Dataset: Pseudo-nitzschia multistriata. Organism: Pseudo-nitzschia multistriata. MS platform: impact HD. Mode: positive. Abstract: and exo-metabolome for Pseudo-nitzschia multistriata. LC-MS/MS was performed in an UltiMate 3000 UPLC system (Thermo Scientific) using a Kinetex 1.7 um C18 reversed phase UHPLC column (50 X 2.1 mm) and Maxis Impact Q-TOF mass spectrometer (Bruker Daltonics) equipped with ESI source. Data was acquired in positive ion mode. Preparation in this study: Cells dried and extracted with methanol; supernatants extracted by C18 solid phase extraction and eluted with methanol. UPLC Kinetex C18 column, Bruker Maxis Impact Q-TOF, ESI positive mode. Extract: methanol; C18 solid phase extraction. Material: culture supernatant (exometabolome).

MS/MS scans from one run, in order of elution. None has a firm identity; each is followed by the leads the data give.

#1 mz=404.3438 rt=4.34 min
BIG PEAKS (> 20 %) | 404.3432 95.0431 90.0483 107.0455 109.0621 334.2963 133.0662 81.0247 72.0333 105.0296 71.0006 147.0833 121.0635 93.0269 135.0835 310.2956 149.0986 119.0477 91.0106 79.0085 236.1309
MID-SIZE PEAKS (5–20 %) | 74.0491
Unknown.

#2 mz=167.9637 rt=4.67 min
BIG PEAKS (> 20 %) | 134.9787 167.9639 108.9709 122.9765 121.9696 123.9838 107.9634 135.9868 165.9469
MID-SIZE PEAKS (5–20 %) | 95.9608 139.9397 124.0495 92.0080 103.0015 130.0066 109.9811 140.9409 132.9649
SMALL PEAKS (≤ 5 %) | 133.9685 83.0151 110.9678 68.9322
Likely inorganic or metal-containing ion.

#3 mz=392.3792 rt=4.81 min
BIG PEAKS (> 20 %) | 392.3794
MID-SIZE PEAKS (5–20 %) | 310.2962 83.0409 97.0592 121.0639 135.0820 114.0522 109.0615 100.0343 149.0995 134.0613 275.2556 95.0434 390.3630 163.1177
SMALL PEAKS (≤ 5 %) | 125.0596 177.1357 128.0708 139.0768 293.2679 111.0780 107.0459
By mass alone: 128.0708 C6H10NO2+, 125.0596 C7H9O2+.

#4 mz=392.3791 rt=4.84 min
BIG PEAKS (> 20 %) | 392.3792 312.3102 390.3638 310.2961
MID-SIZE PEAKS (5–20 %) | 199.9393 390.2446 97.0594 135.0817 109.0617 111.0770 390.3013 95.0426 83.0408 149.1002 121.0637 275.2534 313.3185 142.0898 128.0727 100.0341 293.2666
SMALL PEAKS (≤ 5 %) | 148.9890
Unassigned.

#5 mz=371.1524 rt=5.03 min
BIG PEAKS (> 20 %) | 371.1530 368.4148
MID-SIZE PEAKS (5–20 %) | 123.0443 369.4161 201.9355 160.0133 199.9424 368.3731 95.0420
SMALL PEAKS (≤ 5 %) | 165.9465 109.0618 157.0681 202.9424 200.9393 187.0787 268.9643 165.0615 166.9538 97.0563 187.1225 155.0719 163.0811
By mass alone: 123.0443 C7H7O2+.

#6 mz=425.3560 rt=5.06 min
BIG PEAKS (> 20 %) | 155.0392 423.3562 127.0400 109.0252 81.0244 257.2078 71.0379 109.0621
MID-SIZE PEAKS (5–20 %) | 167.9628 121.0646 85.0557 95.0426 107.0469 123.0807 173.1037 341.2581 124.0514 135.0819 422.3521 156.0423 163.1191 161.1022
By mass alone: 173.1037 C6H13N4O2+, 123.0807 C8H11O+, 121.0646 C8H9O+.

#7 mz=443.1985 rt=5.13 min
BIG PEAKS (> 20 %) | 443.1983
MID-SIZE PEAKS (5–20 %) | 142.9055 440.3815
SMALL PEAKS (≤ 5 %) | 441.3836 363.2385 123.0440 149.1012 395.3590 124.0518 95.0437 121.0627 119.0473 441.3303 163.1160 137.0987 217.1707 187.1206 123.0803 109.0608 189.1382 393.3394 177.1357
By mass alone: 123.0803 C8H11O+, 123.0440 C7H7O2+.

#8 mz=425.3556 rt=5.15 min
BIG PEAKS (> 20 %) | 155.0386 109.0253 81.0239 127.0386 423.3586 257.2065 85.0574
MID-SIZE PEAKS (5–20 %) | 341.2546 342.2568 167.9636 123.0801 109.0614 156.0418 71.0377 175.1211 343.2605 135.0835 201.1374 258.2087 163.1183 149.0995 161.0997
By mass alone: 127.0386 C6H7O3+, 123.0801 C8H11O+.

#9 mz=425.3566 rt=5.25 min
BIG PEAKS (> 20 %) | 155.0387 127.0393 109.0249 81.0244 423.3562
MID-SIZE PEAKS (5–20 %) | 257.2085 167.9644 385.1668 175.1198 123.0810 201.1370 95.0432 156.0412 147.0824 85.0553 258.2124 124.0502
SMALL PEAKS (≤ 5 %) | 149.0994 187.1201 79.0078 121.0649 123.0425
By mass alone: 127.0393 C6H7O3+, 124.0502 C5H6N3O+.

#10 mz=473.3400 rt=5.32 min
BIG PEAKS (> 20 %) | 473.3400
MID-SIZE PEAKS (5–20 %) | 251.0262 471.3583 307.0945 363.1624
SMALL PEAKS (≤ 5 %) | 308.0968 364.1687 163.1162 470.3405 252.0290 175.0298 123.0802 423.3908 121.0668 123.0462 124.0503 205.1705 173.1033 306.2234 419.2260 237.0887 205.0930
By mass alone: 173.1033 C6H13N4O2+, 124.0503 C5H6N3O+, 123.0802 C8H11O+.

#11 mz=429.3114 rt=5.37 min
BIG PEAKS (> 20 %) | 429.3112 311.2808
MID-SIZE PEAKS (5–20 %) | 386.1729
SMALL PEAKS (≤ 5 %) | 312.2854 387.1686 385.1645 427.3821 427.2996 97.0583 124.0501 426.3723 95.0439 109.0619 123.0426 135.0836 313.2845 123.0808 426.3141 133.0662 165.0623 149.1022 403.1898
By mass alone: 124.0501 C5H6N3O+, 123.0808 C8H11O+.

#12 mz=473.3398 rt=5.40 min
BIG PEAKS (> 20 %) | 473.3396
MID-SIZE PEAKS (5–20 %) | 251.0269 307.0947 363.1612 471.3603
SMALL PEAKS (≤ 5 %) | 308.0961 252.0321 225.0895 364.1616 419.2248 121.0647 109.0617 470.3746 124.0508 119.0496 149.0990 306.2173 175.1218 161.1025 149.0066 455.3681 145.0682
By mass alone: 124.0508 C5H6N3O+, 121.0647 C8H9O+.

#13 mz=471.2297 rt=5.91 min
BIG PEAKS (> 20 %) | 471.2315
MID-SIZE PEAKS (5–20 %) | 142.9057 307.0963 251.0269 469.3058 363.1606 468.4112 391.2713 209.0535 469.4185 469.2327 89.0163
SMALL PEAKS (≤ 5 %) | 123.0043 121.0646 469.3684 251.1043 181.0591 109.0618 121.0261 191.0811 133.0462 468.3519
Precursor loses SO3 to 391.2713. By mass alone: 121.0646 C8H9O+.

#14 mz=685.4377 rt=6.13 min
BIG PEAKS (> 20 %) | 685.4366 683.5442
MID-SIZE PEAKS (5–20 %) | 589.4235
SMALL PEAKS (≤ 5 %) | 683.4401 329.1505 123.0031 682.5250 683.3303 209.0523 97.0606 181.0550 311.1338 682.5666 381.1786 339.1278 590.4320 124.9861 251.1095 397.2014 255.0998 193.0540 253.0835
Best ion formula, uncertain: C42H63NaO4P+. Another ion of the same compound would help confirm this.

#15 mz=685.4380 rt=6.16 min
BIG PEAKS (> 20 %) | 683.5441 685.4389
Composition C42H63NaO4P+; not identified further. Another ion of the same compound would help confirm this. Much of the strong signal is not assigned to this ion.

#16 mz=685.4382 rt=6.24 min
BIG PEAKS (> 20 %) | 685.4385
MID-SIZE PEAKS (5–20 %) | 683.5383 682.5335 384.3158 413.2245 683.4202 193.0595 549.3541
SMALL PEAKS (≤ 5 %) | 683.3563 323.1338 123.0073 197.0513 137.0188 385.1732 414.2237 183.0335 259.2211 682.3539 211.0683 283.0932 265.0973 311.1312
Best ion formula, uncertain: C42H63NaO4P+. Another ion of the same compound would help confirm this.

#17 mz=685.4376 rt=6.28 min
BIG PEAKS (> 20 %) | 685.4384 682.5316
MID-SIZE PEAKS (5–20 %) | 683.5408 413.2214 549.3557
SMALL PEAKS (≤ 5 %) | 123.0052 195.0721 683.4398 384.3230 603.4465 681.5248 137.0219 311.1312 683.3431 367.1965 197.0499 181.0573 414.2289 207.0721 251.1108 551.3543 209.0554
Best ion formula, uncertain: C42H63NaO4P+. Another ion of the same compound would help confirm this.

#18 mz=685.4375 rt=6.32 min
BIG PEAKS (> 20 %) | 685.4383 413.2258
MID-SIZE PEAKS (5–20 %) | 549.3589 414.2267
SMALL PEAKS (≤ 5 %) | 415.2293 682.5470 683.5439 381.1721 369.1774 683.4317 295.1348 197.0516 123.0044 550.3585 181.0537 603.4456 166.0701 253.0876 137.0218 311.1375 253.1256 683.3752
Best ion formula, uncertain: C42H63NaO4P+. Another ion of the same compound would help confirm this.

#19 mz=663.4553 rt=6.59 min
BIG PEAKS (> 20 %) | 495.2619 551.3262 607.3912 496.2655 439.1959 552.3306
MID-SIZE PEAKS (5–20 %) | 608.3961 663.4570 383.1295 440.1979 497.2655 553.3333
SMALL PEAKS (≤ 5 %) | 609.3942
Composition C42H64O4P+; not identified further. This scan alone may not settle the call.

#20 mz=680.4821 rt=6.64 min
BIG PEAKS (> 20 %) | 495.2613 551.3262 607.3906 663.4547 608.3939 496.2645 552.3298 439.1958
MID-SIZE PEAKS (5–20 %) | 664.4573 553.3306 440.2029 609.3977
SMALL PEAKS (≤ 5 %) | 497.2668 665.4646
Best ion formula, uncertain: C42H67NO4P+.

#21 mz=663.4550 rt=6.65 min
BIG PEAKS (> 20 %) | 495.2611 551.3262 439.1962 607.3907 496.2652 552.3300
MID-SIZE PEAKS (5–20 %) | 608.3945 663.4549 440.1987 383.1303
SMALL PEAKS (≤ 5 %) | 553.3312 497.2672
Composition C42H64O4P+; not identified further. This scan alone may not settle the call.

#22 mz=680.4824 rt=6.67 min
BIG PEAKS (> 20 %) | 551.3266 [C34H48O4P+] 495.2606 607.3894 [C38H56O4P+ (loss of C4H11N)] 663.4558 [C42H64O4P+ (loss of NH3)] 552.3287 496.2664 608.3943 439.1964
MID-SIZE PEAKS (5–20 %) | 664.4597 665.4589 609.3946 497.2685 553.3310 440.1987
Likely Tris(2,4-di-tert-butylphenyl)phosphate, CC(C)(C)c1ccc(OP(=O)(Oc2ccc(C(C)(C)C)cc2C(C)(C)C)Oc2ccc(C(C)(C)C)cc2C(C)(C)C)c(C(C)(C)C)c1 (C42H63O4P, [M+NH4]+).
Candidates for C42H63O4P [M+NH4]+, with the chance of each: Tris(2,4-di-tert-butylphenyl)phosphate, CC(C)(C)c1ccc(OP(=O)(Oc2ccc(C(C)(C)C)cc2C(C)(C)C)Oc2ccc(C(C)(C)C)cc2C(C)(C)C)c(C(C)(C)C)c1, p=0.80; other, p=0.20
